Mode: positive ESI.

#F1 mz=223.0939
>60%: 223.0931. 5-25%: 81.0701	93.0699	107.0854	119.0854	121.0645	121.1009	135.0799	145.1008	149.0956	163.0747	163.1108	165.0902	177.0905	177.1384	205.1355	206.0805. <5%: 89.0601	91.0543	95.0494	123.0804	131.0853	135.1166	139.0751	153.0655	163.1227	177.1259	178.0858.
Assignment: Ion formula C10H16NaO4+; adduct and structure open. Another ion of the same compound would help confirm this. It comes off at 187 s.

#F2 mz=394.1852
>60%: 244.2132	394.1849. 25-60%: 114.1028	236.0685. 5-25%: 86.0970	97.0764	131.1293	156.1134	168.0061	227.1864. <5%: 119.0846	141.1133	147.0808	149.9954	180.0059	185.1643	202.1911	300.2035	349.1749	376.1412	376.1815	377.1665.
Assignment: Small ions: 156.1134 C7H14N3O+, 131.1293 C5H15N4+, 114.1028 C5H12N3+, 97.0764 C5H9N2+, 86.0970 C5H12N+. It comes off at 191 s.

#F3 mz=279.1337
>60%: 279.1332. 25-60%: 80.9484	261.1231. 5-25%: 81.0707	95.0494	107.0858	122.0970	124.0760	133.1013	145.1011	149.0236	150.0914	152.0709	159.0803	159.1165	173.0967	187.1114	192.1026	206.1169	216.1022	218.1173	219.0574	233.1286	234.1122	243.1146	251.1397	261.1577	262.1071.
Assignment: Best ion formula, uncertain: C14H19N2O4+. Confidence 0.84. It comes off at 191 s.
Peak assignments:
  81.0707 C6H9+
  95.0494 C6H7O+
  107.0858 C8H11+
  122.0970 C8H12N+
  124.0760 C7H10NO+
  149.0236 C8H5O3+
  150.0914 C9H12NO+
  152.0709 C8H10NO2+
  159.0803 C11H11O+
  173.0967 C12H13O+
  187.1114 C13H15O+
  192.1026 C11H14NO2+
  206.1169 C12H16NO2+
  216.1022 C13H14NO2+
  218.1173 C13H16NO2+
  233.1286 C13H17N2O2+
  234.1122 C13H16NO3+
  251.1397 C13H19N2O3+
  261.1231 C14H17N2O3+
  262.1071 C14H16NO4+
  279.1332 C14H19N2O4+ precursor

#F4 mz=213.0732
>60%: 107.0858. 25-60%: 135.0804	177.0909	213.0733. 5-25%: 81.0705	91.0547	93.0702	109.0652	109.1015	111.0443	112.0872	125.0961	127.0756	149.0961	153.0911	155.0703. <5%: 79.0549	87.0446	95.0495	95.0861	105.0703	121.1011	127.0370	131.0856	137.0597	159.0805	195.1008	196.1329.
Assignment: C8H14NaO5+; most likely C8H14O5 as [M+Na]+. No structure assigned. Confidence 0.77. It comes off at 194 s.
Peak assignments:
  79.0549 C6H7+
  81.0705 C6H9+
  91.0547 C7H7+
  93.0702 C7H9+
  109.0652 C7H9O+
  111.0443 C6H7O2+
  127.0756 C7H11O2+
  155.0703 C8H11O3+
  213.0733 C8H14NaO5+ precursor

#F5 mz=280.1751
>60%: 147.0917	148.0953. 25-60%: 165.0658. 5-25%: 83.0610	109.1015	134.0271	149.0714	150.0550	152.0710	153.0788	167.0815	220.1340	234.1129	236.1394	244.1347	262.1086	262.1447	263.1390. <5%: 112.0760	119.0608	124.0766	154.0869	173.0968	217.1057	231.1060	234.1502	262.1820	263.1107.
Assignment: Best ion formula, uncertain: C12H26NO6+. This spectrum alone may not be enough to confirm it. It comes off at 197 s.

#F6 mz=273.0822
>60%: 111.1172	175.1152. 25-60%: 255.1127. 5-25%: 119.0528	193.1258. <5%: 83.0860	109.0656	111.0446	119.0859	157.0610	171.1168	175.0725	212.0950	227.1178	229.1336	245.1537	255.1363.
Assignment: Formula candidates: C9H21O5S2+ 0.08. It comes off at 201 s.

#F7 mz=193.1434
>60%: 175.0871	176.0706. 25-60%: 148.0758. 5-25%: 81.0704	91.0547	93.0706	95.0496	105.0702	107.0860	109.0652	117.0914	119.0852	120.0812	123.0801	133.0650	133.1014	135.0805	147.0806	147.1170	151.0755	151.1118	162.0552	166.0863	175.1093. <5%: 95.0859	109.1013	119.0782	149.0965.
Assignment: Small ions: 120.0812 C8H10N+, 117.0914 C6H13O2+. It comes off at 204 s.

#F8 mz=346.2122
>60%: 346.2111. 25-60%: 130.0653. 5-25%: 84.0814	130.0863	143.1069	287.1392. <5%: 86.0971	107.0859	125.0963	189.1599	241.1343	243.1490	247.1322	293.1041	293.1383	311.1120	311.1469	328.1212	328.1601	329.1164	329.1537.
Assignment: Best ion formula, uncertain: C19H28N3O3+. Confidence 0.66. It comes off at 205 s.
Peak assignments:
  84.0814 C5H10N+
  86.0971 C5H12N+
  125.0963 C8H13O+
  130.0653 C9H8N+
  130.0863 C6H12NO2+
  143.1069 C8H15O2+
  189.1599 C9H21N2O2+
  241.1343 C15H17N2O+
  287.1392 C16H19N2O3+
  346.2111 C19H28N3O3+ precursor
Candidates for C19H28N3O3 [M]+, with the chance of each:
  C[N+](C)(C)CCCCC(NC(=O)Cc1c[nH]c2ccccc12)C(=O)O (in silico) (0.13)
  C[N+](C)(C)C(CCCCNC(=O)Cc1c[nH]c2ccccc12)C(=O)O (in silico) (0.03)
  none of these (0.84)

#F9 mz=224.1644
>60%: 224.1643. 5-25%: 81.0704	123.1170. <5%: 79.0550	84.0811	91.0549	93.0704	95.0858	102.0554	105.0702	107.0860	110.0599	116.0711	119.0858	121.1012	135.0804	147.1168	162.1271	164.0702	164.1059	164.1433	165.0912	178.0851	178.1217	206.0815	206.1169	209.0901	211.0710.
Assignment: Best ion formula, uncertain: C13H22NO2+. Confidence 0.89. It comes off at 205 s.
Peak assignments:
  79.0550 C6H7+
  81.0704 C6H9+
  84.0811 C5H10N+
  91.0549 C7H7+
  93.0704 C7H9+
  95.0858 C7H11+
  102.0554 C4H8NO2+
  105.0702 C8H9+
  107.0860 C8H11+
  110.0599 C6H8NO+
  116.0711 C5H10NO2+
  119.0858 C9H11+
  123.1170 C9H15+
  147.1168 C11H15+
  162.1271 C11H16N+
  164.1433 C11H18N+
  165.0912 C10H13O2+
  224.1643 C13H22NO2+ precursor

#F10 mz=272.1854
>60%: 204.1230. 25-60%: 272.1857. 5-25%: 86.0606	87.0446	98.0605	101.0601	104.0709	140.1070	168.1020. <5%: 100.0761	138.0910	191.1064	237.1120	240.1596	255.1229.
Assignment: Best ion formula, uncertain: C14H26NO4+. Confidence 0.80. It comes off at 205 s.
Peak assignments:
  86.0606 C4H8NO+
  87.0446 C4H7O2+
  98.0605 C5H8NO+
  101.0601 C5H9O2+
  104.0709 C4H10NO2+
  140.1070 C8H14NO+
  168.1020 C9H14NO2+
  204.1230 C9H18NO4+
  272.1857 C14H26NO4+ precursor

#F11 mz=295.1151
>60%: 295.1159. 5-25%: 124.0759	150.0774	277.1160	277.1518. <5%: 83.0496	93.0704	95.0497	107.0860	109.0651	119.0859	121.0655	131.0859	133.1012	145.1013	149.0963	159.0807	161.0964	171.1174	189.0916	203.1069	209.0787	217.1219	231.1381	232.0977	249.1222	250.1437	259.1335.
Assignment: Small ions: 171.1174 C13H15+, 150.0774 C6H8N5+, 149.0963 C10H13O+, 131.0859 C10H11+, 124.0759 C7H10NO+, 121.0655 C8H9O+, 119.0859 C9H11+, 109.0651 C7H9O+, 107.0860 C8H11+, 95.0497 C6H7O+, 93.0704 C7H9+, 83.0496 C5H7O+. It comes off at 207 s.

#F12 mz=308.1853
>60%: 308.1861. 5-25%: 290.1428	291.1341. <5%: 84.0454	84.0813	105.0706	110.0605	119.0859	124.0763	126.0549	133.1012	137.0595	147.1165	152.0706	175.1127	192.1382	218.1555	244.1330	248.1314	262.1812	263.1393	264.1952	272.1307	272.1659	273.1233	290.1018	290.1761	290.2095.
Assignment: Ion formula C17H26NO4+; adduct and structure open. Confidence 0.95. It comes off at 207 s.
Peak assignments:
  84.0454 C4H6NO+
  84.0813 C5H10N+
  105.0706 C8H9+
  110.0605 C6H8NO+
  119.0859 C9H11+
  124.0763 C7H10NO+
  126.0549 C6H8NO2+
  137.0595 C8H9O2+
  147.1165 C11H15+
  152.0706 C8H10NO2+
  175.1127 C12H15O+
  192.1382 C12H18NO+
  244.1330 C15H18NO2+
  262.1812 C16H24NO2+
  272.1659 C17H22NO2+
  290.1761 C17H24NO3+
  308.1861 C17H26NO4+ precursor

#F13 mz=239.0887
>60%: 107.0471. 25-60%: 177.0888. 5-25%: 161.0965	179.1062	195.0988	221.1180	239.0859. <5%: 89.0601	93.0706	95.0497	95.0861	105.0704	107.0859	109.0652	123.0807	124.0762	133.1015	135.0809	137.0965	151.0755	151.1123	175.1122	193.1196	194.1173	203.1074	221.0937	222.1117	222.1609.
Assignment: C10H16NaO5+; most likely C10H16O5 as [M+Na]+. No structure assigned. Confidence 0.80. It comes off at 208 s.
Peak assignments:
  89.0601 C4H9O2+
  105.0704 C8H9+
  107.0471 C5H8NaO+
  107.0859 C8H11+
  123.0807 C8H11O+
  177.0888 C9H14NaO2+
  195.0988 C9H16NaO3+

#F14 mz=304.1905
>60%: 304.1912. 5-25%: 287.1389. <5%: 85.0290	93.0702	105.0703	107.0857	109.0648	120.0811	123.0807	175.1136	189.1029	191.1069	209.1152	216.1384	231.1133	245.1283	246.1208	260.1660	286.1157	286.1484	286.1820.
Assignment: Small ions: 123.0807 C8H11O+, 93.0702 C7H9+, 85.0290 C4H5O2+. It comes off at 210 s.

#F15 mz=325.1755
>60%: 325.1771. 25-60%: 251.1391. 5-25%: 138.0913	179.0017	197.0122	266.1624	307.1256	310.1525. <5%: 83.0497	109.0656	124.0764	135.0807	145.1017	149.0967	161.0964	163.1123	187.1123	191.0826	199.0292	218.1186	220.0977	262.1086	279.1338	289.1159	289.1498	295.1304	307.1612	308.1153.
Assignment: Best ion formula, uncertain: C16H25N2O5+. This spectrum alone may not be enough to confirm it. Confidence 0.61. It comes off at 211 s.
Peak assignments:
  83.0497 C5H7O+
  109.0656 C7H9O+
  124.0764 C7H10NO+
  138.0913 C8H12NO+
  149.0967 C10H13O+
  161.0964 C11H13O+
  163.1123 C11H15O+
  187.1123 C13H15O+
  191.0826 C10H11N2O2+
  218.1186 C13H16NO2+
  220.0977 C12H14NO3+
  251.1391 C13H19N2O3+
  262.1086 C14H16NO4+
  266.1624 C14H22N2O3+•
  279.1338 C14H19N2O4+
  310.1525 C15H22N2O5+•
  325.1771 C16H25N2O5+ precursor

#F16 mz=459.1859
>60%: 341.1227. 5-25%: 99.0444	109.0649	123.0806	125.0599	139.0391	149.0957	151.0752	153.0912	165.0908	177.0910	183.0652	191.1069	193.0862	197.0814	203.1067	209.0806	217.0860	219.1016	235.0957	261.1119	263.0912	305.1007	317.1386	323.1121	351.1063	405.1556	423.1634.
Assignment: Best ion formula, uncertain: C21H31O11+. Confidence 0.81. It comes off at 213 s.
Peak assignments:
  99.0444 C5H7O2+
  109.0649 C7H9O+
  123.0806 C8H11O+
  125.0599 C7H9O2+
  139.0391 C7H7O3+
  149.0957 C10H13O+
  151.0752 C9H11O2+
  153.0912 C9H13O2+
  165.0908 C10H13O2+
  177.0910 C11H13O2+
  183.0652 C9H11O4+
  191.1069 C12H15O2+
  193.0862 C11H13O3+
  197.0814 C10H13O4+
  203.1067 C13H15O2+
  209.0806 C11H13O4+
  217.0860 C13H13O3+
  219.1016 C13H15O3+
  261.1119 C15H17O4+
  263.0912 C14H15O5+
  317.1386 C18H21O5+
  323.1121 C16H19O7+
  341.1227 C16H21O8+
  405.1556 C21H25O8+

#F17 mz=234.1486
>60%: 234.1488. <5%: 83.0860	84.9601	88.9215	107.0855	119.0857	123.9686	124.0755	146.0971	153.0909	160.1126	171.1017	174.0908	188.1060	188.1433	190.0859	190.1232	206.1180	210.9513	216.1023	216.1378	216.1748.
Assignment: Best ion formula, uncertain: C14H20NO2+. Confidence 0.87. It comes off at 216 s.
Peak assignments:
  83.0860 C6H11+
  107.0855 C8H11+
  119.0857 C9H11+
  124.0755 C7H10NO+
  146.0971 C10H12N+
  153.0909 C9H13O2+
  160.1126 C11H14N+
  174.0908 C11H12NO+
  188.1433 C13H18N+
  190.0859 C11H12NO2+
  190.1232 C12H16NO+
  206.1180 C12H16NO2+
  216.1378 C14H18NO+
  234.1488 C14H20NO2+ precursor

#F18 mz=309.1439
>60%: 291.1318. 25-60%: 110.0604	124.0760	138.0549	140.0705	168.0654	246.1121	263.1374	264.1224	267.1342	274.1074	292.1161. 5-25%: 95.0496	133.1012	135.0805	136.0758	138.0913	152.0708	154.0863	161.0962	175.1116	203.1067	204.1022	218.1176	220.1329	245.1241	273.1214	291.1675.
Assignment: Precursor loses H2O + NH3 to 274.1074, C2H2O to 267.1342, CH3NO to 264.1224. Small ions: 168.0654 C8H10NO3+, 154.0863 C8H12NO2+, 152.0708 C8H10NO2+, 140.0705 C7H10NO2+, 138.0913 C8H12NO+, 138.0549 C7H8NO2+, 136.0758 C8H10NO+, 124.0760 C7H10NO+, 110.0604 C6H8NO+, 95.0496 C6H7O+. It comes off at 217 s.

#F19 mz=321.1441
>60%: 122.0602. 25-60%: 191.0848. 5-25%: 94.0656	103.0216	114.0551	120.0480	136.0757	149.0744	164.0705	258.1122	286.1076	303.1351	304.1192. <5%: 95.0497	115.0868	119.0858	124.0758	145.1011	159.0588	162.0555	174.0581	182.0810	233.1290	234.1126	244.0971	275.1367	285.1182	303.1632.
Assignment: Ion formula C16H21N2O5+; adduct and structure open. A better scan would help confirm this. Confidence 0.95. It comes off at 221 s.
Peak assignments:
  94.0656 C6H8N+
  114.0551 C5H8NO2+
  122.0602 C7H8NO+
  136.0757 C8H10NO+
  164.0705 C9H10NO2+
  182.0810 C9H12NO3+
  244.0971 C14H14NO3+
  258.1122 C15H16NO3+
  286.1076 C16H16NO4+
  303.1351 C16H19N2O4+
  304.1192 C16H18NO5+

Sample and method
Source given for the study: environmental samples
Acquired on: Q Exactive
Preparation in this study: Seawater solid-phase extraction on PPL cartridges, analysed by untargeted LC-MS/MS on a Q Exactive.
Extract: PPL solid-phase extraction
Material: coastal sea water DOM
Dataset: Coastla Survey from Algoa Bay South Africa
